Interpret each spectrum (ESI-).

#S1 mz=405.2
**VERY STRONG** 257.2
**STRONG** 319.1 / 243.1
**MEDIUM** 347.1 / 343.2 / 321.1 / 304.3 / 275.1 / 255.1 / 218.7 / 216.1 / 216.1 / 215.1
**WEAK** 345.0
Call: Tentative composition C21H25O8-.

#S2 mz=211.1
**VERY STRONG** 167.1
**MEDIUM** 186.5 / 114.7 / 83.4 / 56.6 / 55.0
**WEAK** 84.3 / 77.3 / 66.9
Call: Likely formula C11H16O4 ([M-H]-, ion C11H15O4-).

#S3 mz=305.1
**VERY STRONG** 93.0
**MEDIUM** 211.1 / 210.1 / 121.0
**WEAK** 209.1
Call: Ion formula C20H17O3-; adduct and structure open.

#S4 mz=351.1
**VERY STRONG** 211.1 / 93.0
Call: Tentative composition C21H19O5-.

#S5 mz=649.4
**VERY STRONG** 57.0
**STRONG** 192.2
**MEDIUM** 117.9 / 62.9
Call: Tentative composition C36H57O10-. Another ion of the same compound would help confirm this.

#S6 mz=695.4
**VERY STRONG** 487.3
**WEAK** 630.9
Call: Tentative composition C37H59O12-.
Ranked candidates for C36H58O10 [M+HCOO]-: Pedunculoside, CC1CCC2(C(=O)OC3OC(CO)C(O)C(O)C3O)CCC3(C)C(=CCC4C5(C)CCC(O)C(C)(CO)C5CCC43C)C2C1(C)O, p=0.10 | Rosamultin, CC1CCC2(C(=O)OC3OC(CO)C(O)C(O)C3O)CCC3(C)C(=CCC4C5(C)CC(O)C(O)C(C)(C)C5CCC43C)C2C1(C)O, p=0.03 | none of these, p=0.87

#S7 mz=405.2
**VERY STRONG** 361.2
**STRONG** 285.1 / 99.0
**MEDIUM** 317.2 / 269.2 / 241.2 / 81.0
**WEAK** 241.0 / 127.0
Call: Tentative composition C21H25O8-.

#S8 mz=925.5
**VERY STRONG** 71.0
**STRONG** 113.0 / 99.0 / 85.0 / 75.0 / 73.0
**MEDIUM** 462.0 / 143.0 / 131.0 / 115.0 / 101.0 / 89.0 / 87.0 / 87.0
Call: Ion formula C48H77O17-; adduct and structure open.

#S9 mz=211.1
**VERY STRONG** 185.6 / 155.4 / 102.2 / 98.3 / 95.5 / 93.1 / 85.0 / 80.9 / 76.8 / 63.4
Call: Tentative composition C11H15O4-.

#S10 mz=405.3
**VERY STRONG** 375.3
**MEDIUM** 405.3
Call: Likely formula C24H38O5 ([M-H]-, ion C24H37O5-).
Ranked candidates for C24H38O5 [M-H]-: CC(C)C(=O)OCC1CC23CCC4C(CO)(C(=O)O)CCCC4(C)C2CCC1C3, p=0.37 | none of these, p=0.63

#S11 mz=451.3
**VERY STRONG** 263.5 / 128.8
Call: Tentative composition C25H39O7-. Another ion of the same compound would help confirm this.

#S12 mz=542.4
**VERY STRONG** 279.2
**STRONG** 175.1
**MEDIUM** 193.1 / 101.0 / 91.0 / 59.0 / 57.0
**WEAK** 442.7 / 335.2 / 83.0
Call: Tentatively the lipid HexCer 23:2;O2 (C29H53NO8, [M-H]-).
